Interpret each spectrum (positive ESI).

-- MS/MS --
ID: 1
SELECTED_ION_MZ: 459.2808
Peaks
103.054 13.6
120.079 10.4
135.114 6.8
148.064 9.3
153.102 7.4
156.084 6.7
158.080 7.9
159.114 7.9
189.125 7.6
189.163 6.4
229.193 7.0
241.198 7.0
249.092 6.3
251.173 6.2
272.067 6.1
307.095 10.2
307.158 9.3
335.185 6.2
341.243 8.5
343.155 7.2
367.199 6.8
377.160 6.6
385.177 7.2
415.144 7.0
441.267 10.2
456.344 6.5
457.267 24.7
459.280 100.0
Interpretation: Fragments with one fitting formula: 103.054 C8H7+. It comes off at 261 s.

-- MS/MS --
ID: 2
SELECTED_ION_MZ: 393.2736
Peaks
93.071 57.4 C7H9+
95.085 44.0 C7H11+
107.087 55.9
119.086 34.2 C9H11+
121.102 48.0 C9H13+
131.084 50.9 C10H11+
135.080 34.7 C9H11O+
145.099 46.4
147.080 100.0 C10H11O+
159.079 42.4
163.074 50.7
165.091 35.5 C10H13O2+
169.099 37.5
175.111 49.9 C12H15O+
183.118 45.6 C14H15+
187.109 69.4 C8H15N2O3+
201.090 42.2 C13H13O2+ (loss of C9H24N2O2)
203.105 60.0 C13H15O2+ (loss of C9H22N2O2)
215.106 44.5 C14H15O2+ (loss of C8H22N2O2)
215.142 39.8 C15H19O+ (loss of C7H18N2O3)
225.161 38.1 C12H21N2O2+ (loss of C10H16O2)
243.172 49.8
253.157 41.1
271.168 94.7
328.225 70.9 C21H30NO2+ (loss of CH7NO2)
357.251 62.3 C22H33N2O2+ (loss of 2 H2O)
358.238 44.8 C22H32NO3+ (loss of H2O + NH3)
375.262 33.4 C22H35N2O3+ (loss of H2O)
Interpretation: Tentative composition C22H37N2O4+. A better scan would help confirm this. Confidence 0.78. It comes off at 270 s.

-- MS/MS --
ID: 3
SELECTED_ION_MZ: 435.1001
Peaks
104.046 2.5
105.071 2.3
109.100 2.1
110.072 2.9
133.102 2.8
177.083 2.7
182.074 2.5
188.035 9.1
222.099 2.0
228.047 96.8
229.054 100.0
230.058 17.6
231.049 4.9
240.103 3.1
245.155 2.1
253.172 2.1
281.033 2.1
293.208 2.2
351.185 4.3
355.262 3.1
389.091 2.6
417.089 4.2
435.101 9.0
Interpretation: Ranked ion formulas (unconfirmed): C23H19N2O5S+ (82% of fragment height); C21H20N2NaO5S+ (87% of fragment height); C20H17F2N2O7+ (85% of fragment height). It comes off at 268 s.

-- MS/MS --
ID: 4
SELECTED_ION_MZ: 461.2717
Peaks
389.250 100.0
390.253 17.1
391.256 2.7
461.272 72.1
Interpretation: Likely formula C21H42O9 ([M+Na]+, ion C21H42NaO9+). Confidence 0.78. It comes off at 277 s.
Possible structures for C21H42O9 [M+Na]+ (probability): CC(O)COC(C)COC(C)COC(C)COC(C)COC(C)COCCC(=O)O: 0.24 | CC(O)COC(C)COC(C)COC(C)COC(C)COC(C)COC(C)C(=O)O (in silico): 0.11 | none of these: 0.65

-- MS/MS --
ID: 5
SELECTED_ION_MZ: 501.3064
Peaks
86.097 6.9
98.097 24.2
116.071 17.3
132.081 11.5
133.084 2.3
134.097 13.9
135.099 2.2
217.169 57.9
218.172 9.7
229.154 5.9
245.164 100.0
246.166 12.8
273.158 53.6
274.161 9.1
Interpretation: Fragments with one fitting formula: 134.097 C9H12N+, 132.081 C9H10N+, 116.071 C5H10NO2+, 98.097 C6H12N+, 86.097 C5H12N+. It comes off at 262 s.

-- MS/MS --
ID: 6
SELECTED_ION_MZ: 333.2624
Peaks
81.071 60.1 C6H9+
91.054 29.8 C7H7+
93.069 25.4 C7H9+
95.085 66.4 C7H11+
105.072 25.4
107.086 49.3 C8H11+
109.101 100.0 C8H13+
110.105 25.6
119.087 39.1
121.101 54.7 C9H13+
131.082 21.2
135.077 26.6
135.115 34.2
145.100 32.5 C11H13+ (loss of C7H24O5)
147.115 34.0
149.101 23.0
149.130 37.2
161.132 36.2 C12H17+ (loss of C6H20O5)
163.111 28.5 C11H15O+ (loss of C7H22O4)
163.155 19.2
177.126 19.6 C12H17O+ (loss of C6H20O4)
179.035 33.2
187.147 17.5
189.053 25.7
219.172 20.3
261.220 50.4 C18H29O+ (loss of H8O4)
262.223 25.4
279.229 33.2 C18H31O2+ (loss of 3 H2O)
Interpretation: Tentative composition C18H37O5+. A better scan would help confirm this. Confidence 0.84. It comes off at 282 s.

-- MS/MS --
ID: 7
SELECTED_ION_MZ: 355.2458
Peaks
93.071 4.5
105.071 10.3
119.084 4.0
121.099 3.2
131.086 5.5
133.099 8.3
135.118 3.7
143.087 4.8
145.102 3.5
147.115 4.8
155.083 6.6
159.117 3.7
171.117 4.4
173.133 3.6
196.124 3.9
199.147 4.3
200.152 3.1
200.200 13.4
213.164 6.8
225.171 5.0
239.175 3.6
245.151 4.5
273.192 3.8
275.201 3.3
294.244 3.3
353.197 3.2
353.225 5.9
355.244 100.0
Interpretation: Fragments with one fitting formula: 173.133 C13H17+, 171.117 C13H15+, 159.117 C12H15+, 145.102 C11H13+, 135.118 C10H15+, 131.086 C10H11+, 105.071 C8H9+, 93.071 C7H9+. It comes off at 281 s.

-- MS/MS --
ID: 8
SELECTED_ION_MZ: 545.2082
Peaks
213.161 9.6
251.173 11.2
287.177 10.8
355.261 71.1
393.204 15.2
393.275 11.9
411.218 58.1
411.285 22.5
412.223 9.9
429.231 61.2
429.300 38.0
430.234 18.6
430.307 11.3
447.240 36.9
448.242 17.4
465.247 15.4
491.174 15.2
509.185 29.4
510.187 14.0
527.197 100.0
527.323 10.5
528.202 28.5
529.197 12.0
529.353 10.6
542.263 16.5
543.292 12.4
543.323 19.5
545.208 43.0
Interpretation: Mass differences fit H2O to 527.197, 2 H2O to 509.185, 3 H2O to 491.174. It comes off at 278 s.

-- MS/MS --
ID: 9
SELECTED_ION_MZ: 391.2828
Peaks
105.069 45.9 C8H9+
107.086 31.7 C8H11+
119.085 41.8 C9H11+
121.101 61.3 C9H13+
123.118 37.3
129.070 38.6 C10H9+
133.101 74.6 C10H13+
135.078 42.0
147.079 34.1
147.116 57.6 C11H15+
157.101 57.5 C12H13+
159.116 64.2 C12H15+
161.131 57.0
163.075 46.3 C10H11O2+
171.116 33.2 C13H15+
173.133 49.0 C13H17+
175.077 41.2 C11H11O2+
177.124 32.9
213.164 40.6 C16H21+ (loss of C8H18O4)
227.180 49.4 C17H23+ (loss of C7H16O4)
245.188 61.4 C17H25O+ (loss of C7H14O3)
253.155 31.7
261.182 39.9
273.185 59.2 C18H25O2+ (loss of C6H14O2)
330.242 68.0
337.251 32.2 C24H33O+ (loss of 3 H2O)
355.262 100.0 C24H35O2+ (loss of 2 H2O)
377.278 38.2
Interpretation: Tentatively 7alpha-hydroxy-3-oxo-5beta-cholan-24-oate, CC(CCC(=O)O)C1CCC2C3C(O)CC4CC(=O)CCC4(C)C3CCC12C or a related isomer (C24H38O4, [M+H]+). Confidence 0.67. It comes off at 287 s.
Possible structures (probability): 7alpha-hydroxy-3-oxo-5beta-cholan-24-oate, CC(CCC(=O)O)C1CCC2C3C(O)CC4CC(=O)CCC4(C)C3CCC12C as [M+H]+: 0.39 | 3beta,6beta-Dihydroxychol-4-en-24-oic Acid, CC(CCC(=O)O)C1CCC2C3CC(O)C4=CC(O)CCC4(C)C3CCC12C as [M+H]+: 0.06 | 3alpha,11beta,12beta-Trihydroxy-5beta-cholan-24-oic Acid, CC(CCC(=O)O)C1CCC2C3CCC4CC(O)CCC4(C)C3C(O)C(O)C12C as [M+H-H2O]+: 0.05 | cholic acid, CC(CCC(=O)O)C1CCC2C3C(O)CC4CC(O)CCC4(C)C3CC(O)C12C as [M+H-H2O]+: 0.04 | 3beta,19-Dihydroxychol-5-en-24-oic Acid, CC(CCC(=O)O)C1CCC2C3CC=C4CC(O)CCC4(CO)C3CCC12C as [M+H]+: 0.04 | none of these: 0.42

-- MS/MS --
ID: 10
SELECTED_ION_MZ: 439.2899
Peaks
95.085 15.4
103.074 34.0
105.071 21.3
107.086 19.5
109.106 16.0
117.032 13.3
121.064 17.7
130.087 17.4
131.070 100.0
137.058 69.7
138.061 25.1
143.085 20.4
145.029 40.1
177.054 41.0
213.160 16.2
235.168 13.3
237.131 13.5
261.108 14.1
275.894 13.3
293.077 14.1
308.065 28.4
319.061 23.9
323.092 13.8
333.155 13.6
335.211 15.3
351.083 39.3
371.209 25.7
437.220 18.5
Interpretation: Fragments with one fitting formula: 143.085 C11H11+, 130.087 C6H12NO2+, 107.086 C8H11+, 105.071 C8H9+. It comes off at 280 s.

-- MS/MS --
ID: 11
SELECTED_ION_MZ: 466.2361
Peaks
86.097 33.1 C5H12N+
105.070 15.2 C8H9+
107.086 14.4 C8H11+
112.076 16.8 C6H10NO+
126.129 39.3 C8H16N+
139.050 13.6 C6H7N2O2+
147.040 13.7 C4H7N2O4+
149.098 14.1
157.099 19.3
159.119 15.9 C9H19S+
177.018 29.4 C9H5O4+
181.133 27.1 C10H17N2O+
182.137 17.4
195.027 16.6
200.149 13.5
225.160 100.0 C12H21N2O2+
226.163 15.3
233.079 16.7
239.182 13.6 C15H27S+
253.153 14.1 C13H21N2O3+
257.133 13.5
279.165 33.7
297.074 27.6
353.134 16.0 C20H21N2O2S+ (loss of C3H15NO3)
424.306 33.2
463.259 19.1
463.310 36.3
464.319 16.7
Interpretation: Likely formula C23H35N3O5S ([M+H]+, ion C23H36N3O5S+). A better scan would help confirm this. Confidence 0.85. It comes off at 265 s.

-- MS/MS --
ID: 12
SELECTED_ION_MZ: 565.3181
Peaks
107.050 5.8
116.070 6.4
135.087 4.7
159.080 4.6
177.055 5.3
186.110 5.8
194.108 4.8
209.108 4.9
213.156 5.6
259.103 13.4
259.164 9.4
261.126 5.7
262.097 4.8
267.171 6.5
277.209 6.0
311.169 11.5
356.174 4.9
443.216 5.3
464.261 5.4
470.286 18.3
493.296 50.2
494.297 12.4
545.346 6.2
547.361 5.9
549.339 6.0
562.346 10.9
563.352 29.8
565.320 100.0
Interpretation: Fragments with one fitting formula: 116.070 C5H10NO2+, 107.050 C7H7O+. It comes off at 259 s.

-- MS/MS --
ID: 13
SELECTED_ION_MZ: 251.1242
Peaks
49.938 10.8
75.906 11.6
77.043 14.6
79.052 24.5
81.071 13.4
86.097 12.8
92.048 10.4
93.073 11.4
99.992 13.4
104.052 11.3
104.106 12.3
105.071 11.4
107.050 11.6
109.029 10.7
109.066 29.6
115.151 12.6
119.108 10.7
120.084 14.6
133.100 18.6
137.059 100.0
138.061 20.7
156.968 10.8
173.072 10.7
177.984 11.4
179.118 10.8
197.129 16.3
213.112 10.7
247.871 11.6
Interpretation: Fragments with one fitting formula: 119.108 C6H15O2+, 105.071 C8H9+, 104.106 C5H14NO+, 86.097 C5H12N+, 81.071 C6H9+. It comes off at 261 s.

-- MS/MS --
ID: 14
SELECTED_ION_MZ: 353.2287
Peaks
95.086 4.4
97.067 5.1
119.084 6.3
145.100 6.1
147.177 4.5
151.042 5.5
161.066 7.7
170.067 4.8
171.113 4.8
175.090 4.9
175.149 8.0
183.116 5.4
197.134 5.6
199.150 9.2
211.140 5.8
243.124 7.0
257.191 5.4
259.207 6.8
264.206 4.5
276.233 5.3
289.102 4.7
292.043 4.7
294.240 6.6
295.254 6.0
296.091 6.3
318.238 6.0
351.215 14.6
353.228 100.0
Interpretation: Tentative composition C18H34NaO5+. This ion alone may not settle the call. It comes off at 271 s.

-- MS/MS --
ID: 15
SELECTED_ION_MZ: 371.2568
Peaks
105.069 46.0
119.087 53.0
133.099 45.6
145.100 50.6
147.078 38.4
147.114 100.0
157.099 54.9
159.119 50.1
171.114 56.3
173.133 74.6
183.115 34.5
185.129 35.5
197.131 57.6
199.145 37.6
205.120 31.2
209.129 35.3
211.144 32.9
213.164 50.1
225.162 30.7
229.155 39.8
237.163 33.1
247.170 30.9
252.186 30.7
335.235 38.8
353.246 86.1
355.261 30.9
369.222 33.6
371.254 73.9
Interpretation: Ranked ion formulas (unconfirmed): C22H36NaO3+ (91% of fragment height). Mass differences fit H2O to 353.246, 2 H2O to 335.235. Fragments with one fitting formula: 173.133 C13H17+, 119.087 C9H11+. It comes off at 272 s.

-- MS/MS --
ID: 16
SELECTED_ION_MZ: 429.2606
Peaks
91.053 2.6
107.085 2.4 C8H11+
109.099 2.7
119.086 3.5 C9H11+
121.063 2.5 C6H10NaO+
135.115 3.0
147.112 3.0
159.117 4.7 C12H15+
160.116 3.4
162.130 2.5
171.118 3.0 C13H15+
173.134 3.6
175.112 2.2 C12H15O+
177.130 2.3
185.128 2.3
213.121 2.3
227.174 2.9
243.178 2.4
335.234 6.9
336.239 2.5
353.243 3.3 C22H34NaO2+ (loss of C2H4O3)
353.289 2.8
355.259 6.4 C22H36NaO2+ (loss of C2H2O3)
409.203 2.5
409.271 3.0
411.220 3.1
427.247 11.9
429.260 100.0 C24H38NaO5+ precursor
Interpretation: Ion formula C24H38NaO5+; adduct and structure open. Confidence 0.93. It comes off at 296 s.

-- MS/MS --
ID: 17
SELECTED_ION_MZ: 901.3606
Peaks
86.097 1.9 C5H12N+
175.077 1.7
177.055 3.4 C10H9O3+
200.112 1.8
214.123 1.8 C14H16NO+
229.150 2.7
279.113 1.9
302.186 1.8
326.098 2.5
389.155 2.5
401.184 2.2
427.243 1.9
435.103 2.1
462.278 2.1
465.200 2.9
469.729 1.8
491.239 1.8
504.692 1.8
547.349 1.8
564.312 2.5
585.080 2.1
589.250 1.9
638.214 1.8
639.249 2.2
641.250 2.4
886.334 1.8
899.352 5.5
901.361 100.0 C48H54N4NaO12+ precursor
Interpretation: Tentative composition C48H54N4NaO12+. This ion alone may not settle the call. Confidence 0.71. It comes off at 269 s.

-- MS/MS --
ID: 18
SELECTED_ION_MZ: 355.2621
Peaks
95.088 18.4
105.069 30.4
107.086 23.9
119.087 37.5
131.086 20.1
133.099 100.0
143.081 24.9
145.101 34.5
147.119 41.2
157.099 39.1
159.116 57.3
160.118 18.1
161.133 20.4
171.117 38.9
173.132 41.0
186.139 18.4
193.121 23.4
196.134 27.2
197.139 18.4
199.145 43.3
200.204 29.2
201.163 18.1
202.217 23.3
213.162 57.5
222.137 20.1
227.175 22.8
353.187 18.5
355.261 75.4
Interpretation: Ion formula C24H35O2+; adduct and structure open. It comes off at 279 s.

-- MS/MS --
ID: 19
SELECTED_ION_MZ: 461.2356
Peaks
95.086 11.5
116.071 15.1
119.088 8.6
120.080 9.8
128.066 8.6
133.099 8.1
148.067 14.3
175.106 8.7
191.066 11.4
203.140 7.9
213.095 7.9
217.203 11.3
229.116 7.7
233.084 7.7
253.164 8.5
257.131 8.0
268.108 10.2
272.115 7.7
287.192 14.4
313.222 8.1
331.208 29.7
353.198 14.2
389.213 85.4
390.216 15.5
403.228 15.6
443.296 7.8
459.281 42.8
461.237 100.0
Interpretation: Fragments with one fitting formula: 116.071 C5H10NO2+, 95.086 C7H11+. It comes off at 269 s.

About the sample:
Organism: Mus musculus
Acquired on: maXis
Treatment stage: Post-treatment
Time: day after treatment: d8
Material: feces
Treatment: drinking water only (control)
Method: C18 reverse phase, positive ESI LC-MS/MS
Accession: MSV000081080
